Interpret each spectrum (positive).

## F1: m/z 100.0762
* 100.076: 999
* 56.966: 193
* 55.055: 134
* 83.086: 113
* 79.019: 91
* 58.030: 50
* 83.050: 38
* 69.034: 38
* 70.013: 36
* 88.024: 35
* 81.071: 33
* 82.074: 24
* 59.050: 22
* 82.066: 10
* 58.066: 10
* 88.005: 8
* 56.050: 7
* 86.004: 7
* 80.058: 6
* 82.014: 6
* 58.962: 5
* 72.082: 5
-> Best ion formula, uncertain: C5H10NO+. The spectrum may be mixed. Eluted at 149 s. Energy setting: 30.

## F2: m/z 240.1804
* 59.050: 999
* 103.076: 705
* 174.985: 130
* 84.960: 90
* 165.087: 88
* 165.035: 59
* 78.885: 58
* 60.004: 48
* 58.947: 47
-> Tentatively Tetraglyme, COCCOCCOCCOCCOC (C10H22O5, [M+NH4]+). The call may need more than this one scan. Eluted at 151 s. Energy setting: 30.
Peak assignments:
- m/z 103.076 C5H11O2+
- m/z 59.050 C3H7O+
Ranked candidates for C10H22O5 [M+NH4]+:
- 0.67 Tetraglyme, COCCOCCOCCOCCOC
- 0.33 something else

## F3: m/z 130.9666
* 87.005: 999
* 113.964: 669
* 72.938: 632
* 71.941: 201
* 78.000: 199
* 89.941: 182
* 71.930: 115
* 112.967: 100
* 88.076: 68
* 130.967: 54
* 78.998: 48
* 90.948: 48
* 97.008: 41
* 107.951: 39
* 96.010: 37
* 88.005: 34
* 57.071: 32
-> Likely inorganic or metal-containing ion. Eluted at 152 s. Energy setting: 30.

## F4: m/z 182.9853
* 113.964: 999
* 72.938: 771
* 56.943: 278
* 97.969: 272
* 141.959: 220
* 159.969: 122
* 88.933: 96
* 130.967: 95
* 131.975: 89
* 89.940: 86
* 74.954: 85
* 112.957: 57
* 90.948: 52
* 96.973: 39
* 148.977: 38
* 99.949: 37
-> Likely inorganic or metal-containing ion. Eluted at 154 s. Energy setting: 30.

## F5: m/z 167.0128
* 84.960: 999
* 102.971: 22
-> Likely inorganic or metal-containing ion. Eluted at 161 s. Energy setting: 30.

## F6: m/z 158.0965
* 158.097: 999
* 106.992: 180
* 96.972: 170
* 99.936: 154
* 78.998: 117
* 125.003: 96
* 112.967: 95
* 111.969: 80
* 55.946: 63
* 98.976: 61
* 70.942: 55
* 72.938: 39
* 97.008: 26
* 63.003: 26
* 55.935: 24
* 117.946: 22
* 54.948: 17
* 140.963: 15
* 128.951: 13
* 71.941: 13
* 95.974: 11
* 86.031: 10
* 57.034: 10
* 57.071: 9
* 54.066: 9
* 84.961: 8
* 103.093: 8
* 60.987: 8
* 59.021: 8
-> Best ion formula, uncertain: C11H12N+. Possibly formed in the source. Eluted at 175 s. Energy setting: 30.

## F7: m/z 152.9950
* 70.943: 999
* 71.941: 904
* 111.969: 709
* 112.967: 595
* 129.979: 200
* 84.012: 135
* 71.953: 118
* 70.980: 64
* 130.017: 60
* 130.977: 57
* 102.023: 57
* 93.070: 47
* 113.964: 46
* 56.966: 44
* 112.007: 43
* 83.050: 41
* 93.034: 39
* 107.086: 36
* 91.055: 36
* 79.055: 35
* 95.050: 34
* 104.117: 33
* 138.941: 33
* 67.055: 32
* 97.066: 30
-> Likely inorganic or metal-containing ion. Eluted at 183 s. Energy setting: 30.

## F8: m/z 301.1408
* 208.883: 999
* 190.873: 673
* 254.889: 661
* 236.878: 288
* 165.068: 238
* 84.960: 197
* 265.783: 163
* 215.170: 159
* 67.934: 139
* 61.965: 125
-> The ion is C16H22NaO4+. Another ion of the same compound would help confirm this. Much of the strong signal is not assigned to this ion. Eluted at 189 s. Energy setting: 30.

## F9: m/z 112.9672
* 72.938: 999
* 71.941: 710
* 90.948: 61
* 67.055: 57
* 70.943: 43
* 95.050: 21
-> Likely inorganic or metal-containing ion. Eluted at 195 s. Energy setting: 30.

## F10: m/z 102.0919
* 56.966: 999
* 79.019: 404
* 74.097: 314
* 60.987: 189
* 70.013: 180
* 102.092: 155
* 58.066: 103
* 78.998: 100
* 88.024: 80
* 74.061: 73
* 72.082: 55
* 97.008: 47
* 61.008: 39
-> Losses from the precursor: CO to 74.097. By mass alone: 74.097 C4H12N+, 74.061 C3H8NO+, 72.082 C4H10N+, 58.066 C3H8N+. No formula scored well. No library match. The spectrum may be mixed. Eluted at 196 s. Energy setting: 30.

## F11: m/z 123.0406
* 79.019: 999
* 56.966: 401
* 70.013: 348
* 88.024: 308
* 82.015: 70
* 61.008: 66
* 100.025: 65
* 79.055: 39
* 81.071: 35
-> Likely magnesium adduct ion: MgC4H7N2O+. Eluted at 201 s. Energy setting: 30.

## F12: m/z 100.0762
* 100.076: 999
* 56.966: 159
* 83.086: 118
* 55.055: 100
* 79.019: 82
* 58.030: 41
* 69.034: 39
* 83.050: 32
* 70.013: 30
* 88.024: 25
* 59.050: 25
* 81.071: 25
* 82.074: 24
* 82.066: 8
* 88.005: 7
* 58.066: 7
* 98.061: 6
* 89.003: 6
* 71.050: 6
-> Best ion formula, uncertain: C5H10NO+. The spectrum may be mixed. Eluted at 205 s. Energy setting: 30.

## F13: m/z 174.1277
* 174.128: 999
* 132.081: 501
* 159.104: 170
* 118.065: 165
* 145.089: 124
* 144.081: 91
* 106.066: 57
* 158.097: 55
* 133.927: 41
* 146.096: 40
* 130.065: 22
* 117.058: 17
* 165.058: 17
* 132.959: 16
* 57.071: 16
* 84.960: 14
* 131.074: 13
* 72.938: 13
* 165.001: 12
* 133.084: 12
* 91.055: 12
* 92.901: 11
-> [M+H]+ of C12H15N, probably 2,2,4-Trimethyl-1,2-dihydroquinoline, CC1=CC(C)(C)Nc2ccccc21. Eluted at 208 s. Energy setting: 30.
Peak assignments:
- m/z 174.128 C12H16N+ (precursor)
- m/z 159.104 C11H13N+•
- m/z 158.097 C11H12N+ (CH4 lost)
- m/z 146.096 C10H12N+ (C2H4 lost)
- m/z 145.089 C10H11N+•
- m/z 144.081 C10H10N+ (C2H6 lost)
- m/z 132.081 C9H10N+ (C3H6 lost)
- m/z 130.065 C9H8N+ (C3H8 lost)
- m/z 118.065 C8H8N+ (C4H8 lost)
- m/z 106.066 C7H8N+ (C5H8 lost)
Ranked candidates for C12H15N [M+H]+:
- 0.88 2,2,4-Trimethyl-1,2-dihydroquinoline, CC1=CC(C)(C)Nc2ccccc21
- 0.12 something else

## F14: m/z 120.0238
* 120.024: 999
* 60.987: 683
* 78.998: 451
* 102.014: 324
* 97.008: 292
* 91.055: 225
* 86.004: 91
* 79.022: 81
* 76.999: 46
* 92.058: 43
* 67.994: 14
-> Losses from the precursor: H2O to 102.014. No formula scored well. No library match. Eluted at 212 s. Energy setting: 30.

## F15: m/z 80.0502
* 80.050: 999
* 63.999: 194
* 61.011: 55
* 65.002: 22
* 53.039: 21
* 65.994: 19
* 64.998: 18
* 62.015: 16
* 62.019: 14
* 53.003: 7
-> Losses from the precursor: HCN to 53.039. By mass alone: 53.039 C4H5+. No formula scored well. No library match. Eluted at 226 s. Energy setting: 30.

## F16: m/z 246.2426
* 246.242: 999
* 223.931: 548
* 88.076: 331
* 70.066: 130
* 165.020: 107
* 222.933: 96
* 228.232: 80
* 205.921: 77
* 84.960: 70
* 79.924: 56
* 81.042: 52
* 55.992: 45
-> Best ion formula, uncertain: C14H32NO2+. Eluted at 234 s. Energy setting: 30.

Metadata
Species: Homo sapiens
Mass spectrometer: Thermo Q Exactive Orbitrap
Sample metadata: method: positive mode, reversed phase; material: cultured cells; strain: 5637 bladder cancer cell line; time: 24 h; sample source: 5637 cells; chromatography: Reversed phase; Acquity UPLC HSS T3 (150 x 2.1mm,1.8um)
Data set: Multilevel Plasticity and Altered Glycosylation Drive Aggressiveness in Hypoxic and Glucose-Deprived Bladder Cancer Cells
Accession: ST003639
